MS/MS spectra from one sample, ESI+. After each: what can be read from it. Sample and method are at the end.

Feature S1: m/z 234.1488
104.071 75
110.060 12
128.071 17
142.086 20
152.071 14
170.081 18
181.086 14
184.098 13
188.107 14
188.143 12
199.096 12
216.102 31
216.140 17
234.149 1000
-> Small ions: 152.071 C8H10NO2+, 142.086 C7H12NO2+, 128.071 C6H10NO2+, 110.060 C6H8NO+, 104.071 C4H10NO2+. Retention 3.0 min.

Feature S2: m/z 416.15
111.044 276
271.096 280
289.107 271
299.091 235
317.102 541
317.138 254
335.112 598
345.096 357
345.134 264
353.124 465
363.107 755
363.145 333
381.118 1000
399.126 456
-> Small ions: 111.044 C6H7O2+. Retention 3.0 min.

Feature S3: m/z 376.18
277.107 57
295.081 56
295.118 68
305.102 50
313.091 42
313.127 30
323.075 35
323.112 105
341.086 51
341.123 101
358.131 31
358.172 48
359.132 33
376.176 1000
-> Unassigned. Retention 3.0 min.

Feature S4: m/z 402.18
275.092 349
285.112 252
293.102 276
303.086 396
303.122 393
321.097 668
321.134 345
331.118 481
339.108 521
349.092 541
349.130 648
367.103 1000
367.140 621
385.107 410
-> Reads as metal adduct ion. Estimated probability 0.85. Retention 3.0 min.

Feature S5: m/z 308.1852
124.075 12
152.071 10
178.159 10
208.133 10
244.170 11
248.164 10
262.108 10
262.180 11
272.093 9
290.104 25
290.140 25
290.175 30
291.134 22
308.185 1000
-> Small ions: 152.071 C8H10NO2+, 124.075 C7H10NO+. Retention 3.1 min.

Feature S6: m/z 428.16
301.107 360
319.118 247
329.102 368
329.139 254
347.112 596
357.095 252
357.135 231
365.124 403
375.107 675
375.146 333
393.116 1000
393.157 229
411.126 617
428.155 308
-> Reads as metal adduct ion. A better scan would help confirm this. Estimated probability 0.73. Retention 3.1 min.

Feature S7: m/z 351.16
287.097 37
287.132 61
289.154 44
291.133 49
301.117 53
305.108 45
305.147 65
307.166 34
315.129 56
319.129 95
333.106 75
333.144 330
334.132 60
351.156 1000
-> Likely calcium adduct ion: CaC16H27N2O4+. Estimated probability 0.59. Retention 3.1 min.

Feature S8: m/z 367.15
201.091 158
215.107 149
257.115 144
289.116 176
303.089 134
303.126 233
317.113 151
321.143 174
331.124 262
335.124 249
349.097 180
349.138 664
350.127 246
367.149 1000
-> Unassigned. Retention 3.1 min.

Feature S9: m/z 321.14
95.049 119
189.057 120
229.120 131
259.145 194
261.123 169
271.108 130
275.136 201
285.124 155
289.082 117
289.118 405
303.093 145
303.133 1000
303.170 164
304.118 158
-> Likely calcium adduct ion: CaC11H27N3O3S+. Estimated probability 0.54. Retention 3.1 min.

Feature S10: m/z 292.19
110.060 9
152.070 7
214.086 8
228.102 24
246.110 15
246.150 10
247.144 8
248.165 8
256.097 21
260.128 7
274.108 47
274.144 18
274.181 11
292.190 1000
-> Small ions: 152.070 C8H10NO2+, 110.060 C6H8NO+. Retention 3.1 min.

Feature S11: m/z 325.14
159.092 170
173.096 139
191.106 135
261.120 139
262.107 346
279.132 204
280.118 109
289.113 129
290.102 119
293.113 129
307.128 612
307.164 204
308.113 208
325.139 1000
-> Small ions: 159.092 C10H11N2+. Retention 3.1 min.

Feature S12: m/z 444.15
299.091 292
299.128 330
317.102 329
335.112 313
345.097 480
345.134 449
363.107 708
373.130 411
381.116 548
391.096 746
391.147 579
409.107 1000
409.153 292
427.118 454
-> No confident match or formula. Retention 3.1 min.

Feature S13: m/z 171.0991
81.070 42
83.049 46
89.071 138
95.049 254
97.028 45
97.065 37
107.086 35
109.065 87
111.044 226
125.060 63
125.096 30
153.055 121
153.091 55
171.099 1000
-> Small ions: 125.060 C7H9O2+, 111.044 C6H7O2+, 97.065 C6H9O+, 97.028 C5H5O2+, 95.049 C6H7O+. Retention 3.2 min.

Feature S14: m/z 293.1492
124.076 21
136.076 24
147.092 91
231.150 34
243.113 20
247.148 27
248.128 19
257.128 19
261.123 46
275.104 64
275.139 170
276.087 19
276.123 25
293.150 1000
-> Small ions: 147.092 C9H11N2+, 136.076 C8H10NO+, 124.076 C7H10NO+. Retention 3.2 min.

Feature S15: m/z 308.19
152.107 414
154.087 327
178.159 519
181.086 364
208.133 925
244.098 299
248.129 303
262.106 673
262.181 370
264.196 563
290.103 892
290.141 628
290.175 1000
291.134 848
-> Likely calcium adduct ion: CaC16H30NO2+. Estimated probability 0.53. Retention 3.2 min.

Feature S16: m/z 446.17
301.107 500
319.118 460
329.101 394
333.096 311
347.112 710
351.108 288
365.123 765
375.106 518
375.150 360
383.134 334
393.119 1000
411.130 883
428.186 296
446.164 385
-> No confident match or formula. Retention 3.2 min.

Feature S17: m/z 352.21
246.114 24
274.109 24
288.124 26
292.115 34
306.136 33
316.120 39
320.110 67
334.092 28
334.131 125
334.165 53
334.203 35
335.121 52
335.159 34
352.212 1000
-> No confident match or formula. Retention 3.2 min.

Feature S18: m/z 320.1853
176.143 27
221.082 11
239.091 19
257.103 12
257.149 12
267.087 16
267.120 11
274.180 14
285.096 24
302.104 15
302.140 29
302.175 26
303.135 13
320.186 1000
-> Unknown. Retention 3.2 min.

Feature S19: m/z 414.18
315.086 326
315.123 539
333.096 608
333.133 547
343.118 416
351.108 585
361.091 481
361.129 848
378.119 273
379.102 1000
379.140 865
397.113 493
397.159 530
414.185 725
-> Reads as metal adduct ion. Estimated probability 0.75. Retention 3.2 min.

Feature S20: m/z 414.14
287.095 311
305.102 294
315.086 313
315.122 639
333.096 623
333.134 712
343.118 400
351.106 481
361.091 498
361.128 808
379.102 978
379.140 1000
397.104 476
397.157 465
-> Not annotated. Retention 3.2 min.

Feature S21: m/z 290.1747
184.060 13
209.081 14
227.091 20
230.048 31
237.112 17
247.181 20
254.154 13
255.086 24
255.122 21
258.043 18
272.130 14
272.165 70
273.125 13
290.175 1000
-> Not annotated. Retention 3.2 min.

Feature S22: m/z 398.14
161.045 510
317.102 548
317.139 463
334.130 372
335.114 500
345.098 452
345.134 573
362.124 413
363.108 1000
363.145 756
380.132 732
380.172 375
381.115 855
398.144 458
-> Small ions: 161.045 C6H9O5+. Retention 3.2 min.

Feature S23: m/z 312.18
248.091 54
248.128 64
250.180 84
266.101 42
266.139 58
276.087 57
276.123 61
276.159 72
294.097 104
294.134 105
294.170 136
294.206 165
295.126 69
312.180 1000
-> No confident match or formula. Retention 3.2 min.

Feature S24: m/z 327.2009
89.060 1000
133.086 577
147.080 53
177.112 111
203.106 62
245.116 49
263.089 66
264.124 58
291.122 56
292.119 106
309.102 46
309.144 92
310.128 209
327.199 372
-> Small ions: 133.086 C6H13O3+, 89.060 C4H9O2+. Retention 3.2 min.

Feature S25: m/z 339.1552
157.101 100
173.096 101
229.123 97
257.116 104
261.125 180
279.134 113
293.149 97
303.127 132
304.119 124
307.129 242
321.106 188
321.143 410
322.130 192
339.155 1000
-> Small ions: 157.101 C12H13+. Retention 3.2 min.

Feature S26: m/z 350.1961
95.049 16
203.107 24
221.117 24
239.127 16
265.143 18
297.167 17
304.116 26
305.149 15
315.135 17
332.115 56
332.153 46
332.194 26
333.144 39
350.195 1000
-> Small ions: 95.049 C6H7O+. Retention 3.2 min.

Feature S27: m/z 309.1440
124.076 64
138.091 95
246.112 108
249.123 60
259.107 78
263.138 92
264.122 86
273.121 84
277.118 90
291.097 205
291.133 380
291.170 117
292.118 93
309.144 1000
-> Small ions: 138.091 C8H12NO+, 124.076 C7H10NO+. Retention 3.3 min.

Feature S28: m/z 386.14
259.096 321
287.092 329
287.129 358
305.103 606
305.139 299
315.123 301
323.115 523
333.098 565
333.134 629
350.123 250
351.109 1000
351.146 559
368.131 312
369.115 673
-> Not annotated. Retention 3.3 min.

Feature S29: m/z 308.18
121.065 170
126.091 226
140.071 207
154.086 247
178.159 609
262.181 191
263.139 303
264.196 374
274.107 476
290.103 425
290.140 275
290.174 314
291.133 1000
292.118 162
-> Small ions: 126.091 C7H12NO+, 121.065 C8H9O+. Retention 3.3 min.

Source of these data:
Source given for the study: environmental samples
Acquired on: Q Exactive
Extract: solid-phase extraction (PPL)
Material: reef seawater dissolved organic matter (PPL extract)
Setting: coral reef, Moorea
Dataset: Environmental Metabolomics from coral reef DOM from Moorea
